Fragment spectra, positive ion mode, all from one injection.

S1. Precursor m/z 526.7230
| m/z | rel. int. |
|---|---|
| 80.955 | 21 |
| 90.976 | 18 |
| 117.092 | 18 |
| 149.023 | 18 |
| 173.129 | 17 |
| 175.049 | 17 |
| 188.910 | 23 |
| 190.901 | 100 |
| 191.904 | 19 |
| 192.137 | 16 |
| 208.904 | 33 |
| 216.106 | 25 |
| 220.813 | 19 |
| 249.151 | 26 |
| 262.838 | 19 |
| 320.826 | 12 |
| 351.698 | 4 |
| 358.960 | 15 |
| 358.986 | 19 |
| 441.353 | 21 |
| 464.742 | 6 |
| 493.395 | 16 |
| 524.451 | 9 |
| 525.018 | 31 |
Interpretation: Likely inorganic or metal-containing ion. A better scan would help confirm this. Estimated probability 0.68. RT = 530 s

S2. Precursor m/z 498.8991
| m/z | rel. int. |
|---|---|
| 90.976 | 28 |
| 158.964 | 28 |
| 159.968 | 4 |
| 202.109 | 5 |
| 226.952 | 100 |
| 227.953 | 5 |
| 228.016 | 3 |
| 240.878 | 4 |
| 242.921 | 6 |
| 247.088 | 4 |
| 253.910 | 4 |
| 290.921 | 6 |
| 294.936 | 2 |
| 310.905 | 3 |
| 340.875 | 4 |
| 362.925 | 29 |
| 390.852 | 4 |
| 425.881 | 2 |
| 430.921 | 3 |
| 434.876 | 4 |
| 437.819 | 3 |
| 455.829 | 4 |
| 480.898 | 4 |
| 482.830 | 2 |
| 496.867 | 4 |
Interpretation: Likely inorganic or metal-containing ion. Estimated probability 0.80. RT = 598 s

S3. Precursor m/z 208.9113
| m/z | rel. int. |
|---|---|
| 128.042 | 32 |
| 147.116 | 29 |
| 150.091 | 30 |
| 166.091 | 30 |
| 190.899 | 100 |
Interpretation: Ion formula probably C4H5Cl4O+. A better scan would help confirm this. RT = 550 s

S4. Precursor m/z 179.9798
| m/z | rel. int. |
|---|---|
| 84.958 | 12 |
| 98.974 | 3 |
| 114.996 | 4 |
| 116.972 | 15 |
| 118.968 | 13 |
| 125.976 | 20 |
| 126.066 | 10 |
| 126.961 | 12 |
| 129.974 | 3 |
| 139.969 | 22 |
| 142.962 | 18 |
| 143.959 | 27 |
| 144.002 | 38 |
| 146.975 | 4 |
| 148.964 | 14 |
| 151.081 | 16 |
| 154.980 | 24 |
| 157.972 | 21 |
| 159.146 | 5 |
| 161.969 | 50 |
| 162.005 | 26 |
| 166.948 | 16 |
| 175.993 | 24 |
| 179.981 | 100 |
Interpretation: Precursor loses H2O to 161.969, HCl to 144.002, 2 H2O to 143.959. RT = 600 s

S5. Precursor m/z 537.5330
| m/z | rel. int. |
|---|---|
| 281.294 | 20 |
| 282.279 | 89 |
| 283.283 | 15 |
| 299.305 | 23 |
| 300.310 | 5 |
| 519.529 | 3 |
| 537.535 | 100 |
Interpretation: Tentatively N-[2-(hexadecanoylamino)ethyl]hexadecanamide, CCCCCCCCCCCCCCCC(=O)NCCNC(=O)CCCCCCCCCCCCCCC or a related isomer (C34H68N2O2, [M+H]+). Class: Fatty Acyls. Estimated probability 0.68. RT = 533 s.
Assigned peaks: m/z 281.294 C18H37N2+ | m/z 282.279 C18H36NO+ | m/z 299.305 C18H39N2O+ | m/z 537.535 C34H69N2O2+ precursor
Candidates for C34H68N2O2 [M+H]+, with the chance of each: 68% N-[2-(hexadecanoylamino)ethyl]hexadecanamide, CCCCCCCCCCCCCCCC(=O)NCCNC(=O)CCCCCCCCCCCCCCC | 32% not listed

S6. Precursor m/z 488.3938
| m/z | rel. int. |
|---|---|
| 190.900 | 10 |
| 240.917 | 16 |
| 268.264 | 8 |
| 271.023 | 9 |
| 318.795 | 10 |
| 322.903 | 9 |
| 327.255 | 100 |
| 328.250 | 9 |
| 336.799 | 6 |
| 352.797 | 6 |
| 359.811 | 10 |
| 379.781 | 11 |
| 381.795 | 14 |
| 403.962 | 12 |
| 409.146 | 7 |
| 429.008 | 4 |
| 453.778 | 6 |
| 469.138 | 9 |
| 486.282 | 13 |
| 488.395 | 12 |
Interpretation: Ion formula probably C27H54NO6+. RT = 528 s.
Assigned peaks: m/z 268.264 C17H34NO+ | m/z 327.255 C19H35O4+ (loss of C8H19NO2) | m/z 328.250 C18H34NO4+ (loss of C9H20O2) | m/z 488.395 C27H54NO6+ precursor

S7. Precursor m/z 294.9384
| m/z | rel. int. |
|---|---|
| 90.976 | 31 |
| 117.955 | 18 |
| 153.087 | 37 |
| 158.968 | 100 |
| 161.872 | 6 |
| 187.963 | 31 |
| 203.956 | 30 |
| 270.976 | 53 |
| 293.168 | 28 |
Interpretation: Probably not a sample metabolite as such: salt cluster ion, C4H4O8Na5+. A better scan would help confirm this. Estimated probability 0.94. RT = 585 s

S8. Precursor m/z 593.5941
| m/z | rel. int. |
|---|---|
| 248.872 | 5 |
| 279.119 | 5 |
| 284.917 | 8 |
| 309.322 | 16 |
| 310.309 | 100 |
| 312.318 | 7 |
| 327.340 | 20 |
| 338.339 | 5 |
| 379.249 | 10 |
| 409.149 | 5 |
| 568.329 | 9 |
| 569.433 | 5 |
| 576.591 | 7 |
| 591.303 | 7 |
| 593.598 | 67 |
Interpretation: Tentatively CCCCCCCCCCCCCCCCCC(=O)NCCNC(=O)CCCCCCCCCCCCCCCCC or a related isomer (C38H76N2O2, [M+H]+). A better scan would help confirm this. Estimated probability 0.54. RT = 569 s.
Assigned peaks: m/z 310.309 C20H40NO+ | m/z 327.340 C20H43N2O+ | m/z 338.339 C22H44NO+ | m/z 593.598 C38H77N2O2+ precursor
Candidates for C38H76N2O2 [M+H]+, with the chance of each: 54% CCCCCCCCCCCCCCCCCC(=O)NCCNC(=O)CCCCCCCCCCCCCCCCC | 3% CC(C)CCCCCCCCCCCCCCC(=O)NCCNC(=O)CCCCCCCCCCCCCCC(C)C | 43% not listed

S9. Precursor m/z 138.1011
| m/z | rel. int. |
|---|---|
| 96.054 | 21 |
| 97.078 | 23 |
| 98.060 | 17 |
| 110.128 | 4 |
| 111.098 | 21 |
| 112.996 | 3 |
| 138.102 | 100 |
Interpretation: Ion formula probably C7H12N3+. A better scan would help confirm this. RT = 596 s

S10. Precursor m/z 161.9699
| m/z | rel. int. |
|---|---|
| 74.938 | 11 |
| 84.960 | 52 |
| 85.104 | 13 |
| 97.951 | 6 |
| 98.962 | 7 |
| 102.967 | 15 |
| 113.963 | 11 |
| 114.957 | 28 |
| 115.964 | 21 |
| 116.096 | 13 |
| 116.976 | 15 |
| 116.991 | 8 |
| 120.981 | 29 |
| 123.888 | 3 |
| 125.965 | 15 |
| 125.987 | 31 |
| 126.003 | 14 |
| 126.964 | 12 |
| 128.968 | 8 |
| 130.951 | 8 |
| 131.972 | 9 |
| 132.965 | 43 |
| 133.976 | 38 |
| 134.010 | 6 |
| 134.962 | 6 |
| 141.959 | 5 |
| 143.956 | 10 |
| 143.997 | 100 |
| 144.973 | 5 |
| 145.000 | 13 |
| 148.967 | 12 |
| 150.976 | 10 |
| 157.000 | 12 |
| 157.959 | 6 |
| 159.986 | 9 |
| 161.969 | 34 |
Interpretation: Likely inorganic or metal-containing ion. Estimated probability 0.80. RT = 600 s

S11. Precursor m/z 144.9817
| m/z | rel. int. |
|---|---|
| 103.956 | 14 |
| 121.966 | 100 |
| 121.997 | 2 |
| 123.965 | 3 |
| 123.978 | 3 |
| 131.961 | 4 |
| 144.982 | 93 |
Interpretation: Likely inorganic or metal-containing ion. Estimated probability 0.80. RT = 598 s

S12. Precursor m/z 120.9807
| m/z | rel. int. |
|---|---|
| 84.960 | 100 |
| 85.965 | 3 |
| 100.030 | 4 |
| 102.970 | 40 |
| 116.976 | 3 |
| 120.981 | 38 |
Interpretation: Precursor loses H2O to 102.970, 2 H2O to 84.960. RT = 599 s

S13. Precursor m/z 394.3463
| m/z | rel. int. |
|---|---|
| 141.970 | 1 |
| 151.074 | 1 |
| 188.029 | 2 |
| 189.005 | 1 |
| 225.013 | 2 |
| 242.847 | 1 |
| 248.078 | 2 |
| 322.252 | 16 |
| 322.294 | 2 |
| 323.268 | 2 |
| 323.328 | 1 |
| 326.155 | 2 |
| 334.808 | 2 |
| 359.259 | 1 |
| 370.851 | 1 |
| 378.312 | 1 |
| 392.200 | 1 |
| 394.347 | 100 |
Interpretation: Likely formula C28H43N ([M+H]+, ion C28H44N+). A better scan would help confirm this. Estimated probability 0.85. RT = 539 s.
Assigned peaks: m/z 322.252 C23H32N+ (loss of C5H12) | m/z 378.312 C27H40N+ (loss of CH4) | m/z 394.347 C28H44N+ precursor
Candidates for C28H43N [M+H]+, with the chance of each: 40% DODPA, CC(C)(C)CC(C)(C)c1ccc(Nc2ccc(C(C)(C)CC(C)(C)C)cc2)cc1 | 60% not listed

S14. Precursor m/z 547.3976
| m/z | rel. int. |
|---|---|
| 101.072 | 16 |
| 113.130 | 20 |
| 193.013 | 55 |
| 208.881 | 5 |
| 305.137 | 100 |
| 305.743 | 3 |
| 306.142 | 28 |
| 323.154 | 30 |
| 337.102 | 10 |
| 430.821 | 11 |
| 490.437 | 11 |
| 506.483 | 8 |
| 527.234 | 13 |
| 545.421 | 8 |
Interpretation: Likely formula C33H54O6 ([M+H]+, ion C33H55O6+). Class: Benzene and substituted derivatives. A better scan would help confirm this. Estimated probability 0.92. RT = 584 s.
Assigned peaks: m/z 193.013 C9H5O5+ | m/z 305.137 C17H21O5+
Candidates for C33H54O6 [M+H]+, with the chance of each: 20% trioctyl benzene-1,2,4-tricarboxylate, CCCCCCCCOC(=O)c1ccc(C(=O)OCCCCCCCC)c(C(=O)OCCCCCCCC)c1 | 16% Tris(2-ethylhexyl)trimellitate, CCCCC(CC)COC(=O)c1ccc(C(=O)OCC(CC)CCCC)c(C(=O)OCC(CC)CCCC)c1 | 8% tris(6-methylheptyl) benzene-1,2,4-tricarboxylate, CC(C)CCCCCOC(=O)c1ccc(C(=O)OCCCCCC(C)C)c(C(=O)OCCCCCC(C)C)c1 | 3% trioctan-2-yl benzene-1,2,4-tricarboxylate, CCCCCCC(C)OC(=O)c1ccc(C(=O)OC(C)CCCCCC)c(C(=O)OC(C)CCCCCC)c1 | 3% tris(2-ethylhexyl) benzene-1,2,3-tricarboxylate, CCCCC(CC)COC(=O)c1cccc(C(=O)OCC(CC)CCCC)c1C(=O)OCC(CC)CCCC | 50% not listed

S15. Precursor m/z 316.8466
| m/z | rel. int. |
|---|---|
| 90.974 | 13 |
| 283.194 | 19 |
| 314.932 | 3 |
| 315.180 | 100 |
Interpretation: Likely inorganic or metal-containing ion. A better scan would help confirm this. Estimated probability 0.78. RT = 587 s

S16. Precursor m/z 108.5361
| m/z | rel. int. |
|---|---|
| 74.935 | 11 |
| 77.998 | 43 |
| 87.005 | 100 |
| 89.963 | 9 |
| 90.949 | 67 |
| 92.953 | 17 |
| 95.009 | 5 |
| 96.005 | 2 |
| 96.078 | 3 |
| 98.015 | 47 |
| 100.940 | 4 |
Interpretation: Likely inorganic or metal-containing ion. A better scan would help confirm this. Estimated probability 0.67. RT = 600 s

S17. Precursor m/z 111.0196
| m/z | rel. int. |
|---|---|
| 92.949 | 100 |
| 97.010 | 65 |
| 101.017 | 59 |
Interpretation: Ion formula probably C2H8O3P+. A better scan would help confirm this. RT = 572 s

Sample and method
Species: Homo sapiens
Instrument: maXis
Method: C18 reverse phase, ESI positive, maXis
Extract: ethanol-water 1:1
Clinical group: healthy
Material: facial skin swab
Data set: Shiseido skin samples
